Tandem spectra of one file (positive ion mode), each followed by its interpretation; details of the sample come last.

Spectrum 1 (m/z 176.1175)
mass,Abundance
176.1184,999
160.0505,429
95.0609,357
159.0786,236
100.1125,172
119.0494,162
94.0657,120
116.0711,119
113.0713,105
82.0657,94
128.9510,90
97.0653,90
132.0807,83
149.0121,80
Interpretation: Ion formula probably C10H14N3+. A better scan would help confirm this. tR 0.6 min.

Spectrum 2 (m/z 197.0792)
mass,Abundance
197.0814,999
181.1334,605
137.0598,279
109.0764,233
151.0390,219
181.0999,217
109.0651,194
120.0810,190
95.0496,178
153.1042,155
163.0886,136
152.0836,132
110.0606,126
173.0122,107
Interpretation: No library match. No formula scored well. By mass alone: 120.0810 C8H10N+, 109.0651 C7H9O+. Commonly read as 120.0810 (phenylalanine immonium), though other structures fit. tR 0.5 min.

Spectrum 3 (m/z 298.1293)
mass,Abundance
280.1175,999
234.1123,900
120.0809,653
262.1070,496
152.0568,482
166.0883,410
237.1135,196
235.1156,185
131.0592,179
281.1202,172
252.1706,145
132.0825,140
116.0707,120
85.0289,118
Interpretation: C14H20NO6+; most likely C14H19NO6 as [M+H]+. No structure assigned. A better scan would help confirm this. tR 0.6 min.
Fragment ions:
  280.1175 C14H18NO5+
  262.1070 C14H16NO4+
  234.1123 C13H16NO3+
  120.0809 C8H10N+
  116.0707 C5H10NO2+
  85.0289 C4H5O2+
Structure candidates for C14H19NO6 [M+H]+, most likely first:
  8% O=C(O)C(Cc1ccccc1)NCC(=O)C(O)C(O)CO
  5% O=C(O)C(Cc1ccccc1)NCC1(O)OCC(O)C1O
  87% none of these

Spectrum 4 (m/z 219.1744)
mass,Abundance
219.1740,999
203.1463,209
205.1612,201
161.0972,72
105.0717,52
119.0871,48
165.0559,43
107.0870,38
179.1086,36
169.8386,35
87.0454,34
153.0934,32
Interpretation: The ion is C15H23O+. A better scan would help confirm this. tR 0.4 min.

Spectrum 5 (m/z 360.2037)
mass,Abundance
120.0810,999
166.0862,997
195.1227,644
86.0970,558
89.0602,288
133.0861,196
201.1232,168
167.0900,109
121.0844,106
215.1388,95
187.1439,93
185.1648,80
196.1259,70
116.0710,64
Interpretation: Ion formula probably C17H30NO7+. A better scan would help confirm this. tR 0.6 min.
Fragment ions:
  195.1227 C8H19O5+
  166.0862 C9H12NO2+
  133.0861 C6H13O3+
  89.0602 C4H9O2+

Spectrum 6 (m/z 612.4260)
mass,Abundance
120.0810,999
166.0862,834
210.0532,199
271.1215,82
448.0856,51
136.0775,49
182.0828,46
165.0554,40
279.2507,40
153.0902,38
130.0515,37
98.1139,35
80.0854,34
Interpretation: Ion formula probably C37H58NO6+. Class: Steroids and steroid derivatives. tR 0.6 min.
Fragment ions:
  210.0532 C10H10O5+•
  166.0862 C9H12NO2+
  120.0810 C8H10N+

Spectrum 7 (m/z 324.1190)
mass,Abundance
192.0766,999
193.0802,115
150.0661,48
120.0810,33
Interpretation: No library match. Formula candidates: C14H18N3O6+, score 0.81. If right, neutral C14H17N3O6, [M+H]+. Assuming C14H18N3O6+: fragments: 192.0766 C9H10N3O2+, 150.0661 C7H8N3O+. Mass differences fit C5H8O4 to 192.0766. tR 0.5 min.

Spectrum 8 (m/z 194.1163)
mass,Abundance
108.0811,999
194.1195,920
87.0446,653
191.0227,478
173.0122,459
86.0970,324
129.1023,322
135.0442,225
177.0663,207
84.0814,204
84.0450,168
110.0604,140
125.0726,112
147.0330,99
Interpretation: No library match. No formula scored well. By mass alone: 110.0604 C6H8NO+, 108.0811 C7H10N+, 87.0446 C4H7O2+, 86.0970 C5H12N+, 84.0814 C5H10N+, 84.0450 C4H6NO+. Commonly read as 86.0970 (leucine or isoleucine immonium), 84.0814 (lysine or pipecolate immonium), 84.0450 (glutamate or glutamine fragment), though other structures fit. tR 0.5 min.

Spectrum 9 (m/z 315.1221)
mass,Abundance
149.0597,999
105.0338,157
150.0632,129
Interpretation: [M+H]+ of C18H18O5; probably Diethylene glycol dibenzoate, O=C(OCCOCCOC(=O)c1ccccc1)c1ccccc1 or a near isomer. tR 0.3 min.
Fragment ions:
  149.0597 C9H9O2+
  105.0338 C7H5O+
Structure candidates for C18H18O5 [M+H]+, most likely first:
  42% Diethylene glycol dibenzoate, O=C(OCCOCCOC(=O)c1ccccc1)c1ccccc1
  58% none of these

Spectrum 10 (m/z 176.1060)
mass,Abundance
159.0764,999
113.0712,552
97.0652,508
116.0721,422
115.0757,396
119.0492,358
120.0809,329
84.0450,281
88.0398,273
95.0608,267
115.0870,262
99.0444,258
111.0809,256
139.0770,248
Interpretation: Ion formula probably C11H14NO+. A better scan would help confirm this. tR 0.5 min.

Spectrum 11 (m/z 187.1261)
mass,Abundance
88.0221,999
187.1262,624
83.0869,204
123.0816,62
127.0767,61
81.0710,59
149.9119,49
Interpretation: [M+H]+ of C9H18N2S; best candidate, uncertain: 3-cyclohexyl-1,1-dimethylthiourea, CN(C)C(=S)NC1CCCCC1. tR 0.5 min.
Fragment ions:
  187.1262 C9H19N2S+ (precursor)
  88.0221 C3H6NS+
Structure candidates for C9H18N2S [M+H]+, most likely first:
  65% 3-cyclohexyl-1,1-dimethylthiourea, CN(C)C(=S)NC1CCCCC1
  35% none of these

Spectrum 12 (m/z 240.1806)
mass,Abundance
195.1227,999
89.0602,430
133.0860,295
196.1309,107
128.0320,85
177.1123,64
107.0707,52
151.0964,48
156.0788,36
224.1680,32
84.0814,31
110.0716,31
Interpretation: Likely 3,6,9,12-Tetraoxatetradecan-1-ol, CCOCCOCCOCCOCCO (C10H22O5, [M+NH4]+). Class: Organooxygen compounds. tR 0.6 min.
Fragment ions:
  195.1227 C8H19O5+
  177.1123 C8H17O4+
  151.0964 C6H15O4+ (piece *OCCOCCOCCO)
  107.0707 C4H11O3+ (piece *OCCOCCO)
  89.0602 C4H9O2+
Structure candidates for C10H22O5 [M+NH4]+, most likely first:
  71% 3,6,9,12-Tetraoxatetradecan-1-ol, CCOCCOCCOCCOCCO
  29% none of these

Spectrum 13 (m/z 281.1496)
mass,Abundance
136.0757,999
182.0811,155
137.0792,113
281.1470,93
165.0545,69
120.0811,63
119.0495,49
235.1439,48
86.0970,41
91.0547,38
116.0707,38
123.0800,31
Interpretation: C14H21N2O4+; most likely C14H20N2O4 as [M+H]+. No structure assigned. Class: Carboxylic acids and derivatives. tR 0.7 min.
Fragment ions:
  281.1470 C14H21N2O4+ (precursor)
  235.1439 C13H19N2O2+
  182.0811 C9H12NO3+
  165.0545 C9H9O3+
  136.0757 C8H10NO+
  120.0811 C8H10N+
  119.0495 C8H7O+
  86.0970 C5H12N+
Structure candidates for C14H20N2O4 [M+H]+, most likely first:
  13% Val-Tyr, CC(C)C(N)C(=O)NC(Cc1ccc(O)cc1)C(=O)O
  9% 2-(5-aminopentanoylamino)-3-(4-hydroxyphenyl)propanoic acid, NCCCCC(=O)NC(Cc1ccc(O)cc1)C(=O)O
  6% Tyrosyl-Valine, CC(C)C(NC(=O)C(N)Cc1ccc(O)cc1)C(=O)O
  72% none of these

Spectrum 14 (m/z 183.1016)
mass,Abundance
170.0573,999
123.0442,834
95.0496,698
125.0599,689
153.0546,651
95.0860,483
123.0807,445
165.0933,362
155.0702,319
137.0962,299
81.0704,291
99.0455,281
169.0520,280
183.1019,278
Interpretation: C10H15O3+; most likely C10H14O3 as [M+H]+. No structure assigned. tR 0.5 min.
Fragment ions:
  183.1019 C10H15O3+ (precursor)
  155.0702 C8H11O3+
  153.0546 C8H9O3+
  137.0962 C9H13O+
  125.0599 C7H9O2+
  123.0807 C8H11O+
  123.0442 C7H7O2+
  95.0860 C7H11+
  95.0496 C6H7O+
  81.0704 C6H9+

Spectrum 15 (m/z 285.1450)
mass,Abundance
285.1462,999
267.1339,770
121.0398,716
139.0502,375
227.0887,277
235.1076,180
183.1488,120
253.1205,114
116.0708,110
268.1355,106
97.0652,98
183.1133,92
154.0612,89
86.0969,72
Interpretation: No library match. Formula candidates: C13H21N2O5+, score 0.52. If right, neutral C13H20N2O5, [M+H]+. Assuming C13H21N2O5+: fragments: 267.1339 C13H19N2O4+, 235.1076 C12H15N2O3+, 183.1488 C10H19N2O+, 183.1133 C9H15N2O2+, 139.0502 C6H7N2O2+, 121.0398 C6H5N2O+, 116.0708 C5H10NO2+, 97.0652 C6H9O+, 86.0969 C5H12N+. Mass differences fit H2O to 267.1339. tR 0.6 min.

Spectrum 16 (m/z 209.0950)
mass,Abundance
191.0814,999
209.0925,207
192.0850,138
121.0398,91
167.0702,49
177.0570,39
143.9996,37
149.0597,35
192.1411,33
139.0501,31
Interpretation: Likely calcium adduct ion: CaC7H18N2ONa+. tR 0.5 min.

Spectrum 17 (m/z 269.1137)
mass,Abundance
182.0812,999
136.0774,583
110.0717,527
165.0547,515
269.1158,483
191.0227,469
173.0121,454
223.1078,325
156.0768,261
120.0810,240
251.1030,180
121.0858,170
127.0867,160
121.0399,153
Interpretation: [M+H]+ of C12H16N2O5; probably Ser-Tyr, NC(CO)C(=O)NC(Cc1ccc(O)cc1)C(=O)O or a near isomer. Class: Carboxylic acids and derivatives. tR 0.6 min.
Fragment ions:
  269.1158 C12H17N2O5+ (precursor)
  251.1030 C12H15N2O4+
  223.1078 C11H15N2O3+
  182.0812 C9H12NO3+
  165.0547 C9H9O3+
  127.0867 C6H11N2O+
  121.0858 C5H13O3+
  121.0399 C6H5N2O+
  120.0810 C8H10N+
Structure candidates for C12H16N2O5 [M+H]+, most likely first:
  41% Ser-Tyr, NC(CO)C(=O)NC(Cc1ccc(O)cc1)C(=O)O
  59% none of these

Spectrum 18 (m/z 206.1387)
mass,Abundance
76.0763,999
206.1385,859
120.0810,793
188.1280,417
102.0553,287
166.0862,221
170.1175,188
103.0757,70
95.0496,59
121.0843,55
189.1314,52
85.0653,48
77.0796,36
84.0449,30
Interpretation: Likely Dexpanthenol, CC(C)(CO)C(O)C(=O)NCCCO (C9H19NO4, [M+H]+). tR 0.6 min.
Fragment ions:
  206.1385 C9H20NO4+ (precursor)
  188.1280 C9H18NO3+
  170.1175 C9H16NO2+
  120.0810 C8H10N+
  103.0757 C5H11O2+ (piece *C(O)C(C)(C)CO)
  102.0553 C4H8NO2+ (piece *C(=O)NCCCO)
  95.0496 C6H7O+
  85.0653 C5H9O+
  76.0763 C3H10NO+
Structure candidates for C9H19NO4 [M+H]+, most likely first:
  74% Dexpanthenol, CC(C)(CO)C(O)C(=O)NCCCO
  26% none of these

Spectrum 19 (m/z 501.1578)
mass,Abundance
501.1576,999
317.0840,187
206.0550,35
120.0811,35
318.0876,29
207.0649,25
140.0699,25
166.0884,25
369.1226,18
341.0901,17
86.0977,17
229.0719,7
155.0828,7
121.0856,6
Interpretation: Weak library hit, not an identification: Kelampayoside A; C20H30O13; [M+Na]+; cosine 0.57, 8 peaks. No formula scored well. By mass alone: 120.0811 C8H10N+. Commonly read as 120.0811 (phenylalanine immonium), though other structures fit. tR 0.6 min.

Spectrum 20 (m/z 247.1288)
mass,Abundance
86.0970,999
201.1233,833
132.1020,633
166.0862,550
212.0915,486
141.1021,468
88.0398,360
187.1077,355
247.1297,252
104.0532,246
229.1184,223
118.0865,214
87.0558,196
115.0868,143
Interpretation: C10H19N2O5+; most likely C10H18N2O5 as [M+H]+. No structure assigned. Class: Carboxylic acids and derivatives. tR 0.7 min.
Fragment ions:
  247.1297 C10H19N2O5+ (precursor)
  229.1184 C10H17N2O4+
  212.0915 C10H14NO4+
  201.1233 C9H17N2O3+
  187.1077 C8H15N2O3+
  166.0862 C9H12NO2+
  141.1021 C7H13N2O+
  132.1020 C6H14NO2+
  118.0865 C5H12NO2+
  115.0868 C5H11N2O+
  88.0398 C3H6NO2+
  87.0558 C3H7N2O+
  86.0970 C5H12N+
Structure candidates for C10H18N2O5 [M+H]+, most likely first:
  30% aspartylleucine, CC(C)CC(NC(=O)C(N)CC(=O)O)C(=O)O
  23% Asp-Ile, CCC(C)C(NC(=O)C(N)CC(=O)O)C(=O)O
  47% none of these

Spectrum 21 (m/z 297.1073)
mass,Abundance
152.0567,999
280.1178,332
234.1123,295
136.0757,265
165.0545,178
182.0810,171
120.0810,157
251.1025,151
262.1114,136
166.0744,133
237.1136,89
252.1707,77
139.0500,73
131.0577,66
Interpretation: Ion formula probably C13H17N2O6+. A better scan would help confirm this. tR 0.6 min.

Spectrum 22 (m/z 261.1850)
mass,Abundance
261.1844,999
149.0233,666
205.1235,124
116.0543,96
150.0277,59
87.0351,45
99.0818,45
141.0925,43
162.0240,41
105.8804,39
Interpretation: Ion formula probably C17H25O2+. A better scan would help confirm this. tR 0.3 min.

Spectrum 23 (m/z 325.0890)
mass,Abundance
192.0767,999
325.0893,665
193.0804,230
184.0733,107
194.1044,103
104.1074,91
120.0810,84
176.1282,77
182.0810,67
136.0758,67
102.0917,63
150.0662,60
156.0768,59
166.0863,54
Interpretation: Ion formula probably C13H18NaO8+. A better scan would help confirm this. tR 0.6 min.
Fragment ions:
  325.0893 C13H18NaO8+ (precursor)
  184.0733 C9H12O4+•

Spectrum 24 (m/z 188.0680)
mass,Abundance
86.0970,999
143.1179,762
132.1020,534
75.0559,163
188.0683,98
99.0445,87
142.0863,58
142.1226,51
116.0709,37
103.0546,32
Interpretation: The ion is C9H11NNaO2+. Another ion of the same compound would help confirm this. Some main peaks are unassigned, so the spectrum may be mixed. tR 0.6 min.

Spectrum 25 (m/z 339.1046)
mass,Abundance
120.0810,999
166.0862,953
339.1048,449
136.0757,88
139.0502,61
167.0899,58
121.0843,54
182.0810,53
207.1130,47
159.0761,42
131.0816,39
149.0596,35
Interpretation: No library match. No formula scored well. By mass alone: 139.0502 C6H7N2O2+, 136.0757 C8H10NO+, 120.0810 C8H10N+. Commonly read as 120.0810 (phenylalanine immonium), though other structures fit. tR 0.6 min.

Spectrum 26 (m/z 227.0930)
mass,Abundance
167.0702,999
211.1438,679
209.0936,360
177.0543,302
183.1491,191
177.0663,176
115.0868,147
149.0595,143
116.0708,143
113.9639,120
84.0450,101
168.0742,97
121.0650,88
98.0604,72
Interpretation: C11H15O5+; most likely C11H14O5 as [M+H]+. No structure assigned. Some main peaks are unassigned, so the spectrum may be mixed. tR 0.5 min.

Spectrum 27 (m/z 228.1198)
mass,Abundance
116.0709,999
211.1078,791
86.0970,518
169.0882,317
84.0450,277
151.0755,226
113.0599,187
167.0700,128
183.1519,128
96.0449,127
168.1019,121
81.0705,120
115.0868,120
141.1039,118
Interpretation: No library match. No formula scored well. By mass alone: 116.0709 C5H10NO2+, 86.0970 C5H12N+. Commonly read as 86.0970 (leucine or isoleucine immonium), though other structures fit. tR 0.6 min.

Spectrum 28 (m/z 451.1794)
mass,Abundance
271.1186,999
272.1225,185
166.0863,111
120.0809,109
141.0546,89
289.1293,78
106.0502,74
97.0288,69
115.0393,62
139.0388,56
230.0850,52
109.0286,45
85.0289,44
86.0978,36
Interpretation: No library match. Formula candidates: C24H27N4O3S+, score 0.11. By mass alone: 141.0546 C7H9O3+, 120.0809 C8H10N+, 115.0393 C5H7O3+, 106.0502 C3H8NO3+, 97.0288 C5H5O2+. tR 0.7 min.

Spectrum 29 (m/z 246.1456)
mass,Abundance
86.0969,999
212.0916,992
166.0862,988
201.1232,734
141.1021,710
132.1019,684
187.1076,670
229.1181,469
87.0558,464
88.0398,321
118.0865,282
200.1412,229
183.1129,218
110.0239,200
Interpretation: C10H20N3O4+; most likely C10H19N3O4 as [M+H]+. No structure assigned. Class: Carboxylic acids and derivatives. tR 0.6 min.
Fragment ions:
  229.1181 C10H17N2O4+
  201.1232 C9H17N2O3+
  187.1076 C8H15N2O3+
  183.1129 C9H15N2O2+
  166.0862 C9H12NO2+
  141.1021 C7H13N2O+
  132.1019 C6H14NO2+
  118.0865 C5H12NO2+
  110.0239 C5H4NO2+
  88.0398 C3H6NO2+
  87.0558 C3H7N2O+
  86.0969 C5H12N+
Structure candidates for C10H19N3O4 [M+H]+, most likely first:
  12% Asn-Leu, CC(C)CC(NC(=O)C(N)CC(N)=O)C(=O)O
  4% Asparaginyl-Isoleucine, CCC(C)C(NC(=O)C(N)CC(N)=O)C(=O)O
  84% none of these

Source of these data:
Listed for the study as a whole: Homo sapiens, environmental samples
Instrument: Orbitrap (Q-Exactive)
Preparation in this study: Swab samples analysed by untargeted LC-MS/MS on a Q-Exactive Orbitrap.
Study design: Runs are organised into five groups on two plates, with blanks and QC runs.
Material: swab
Repository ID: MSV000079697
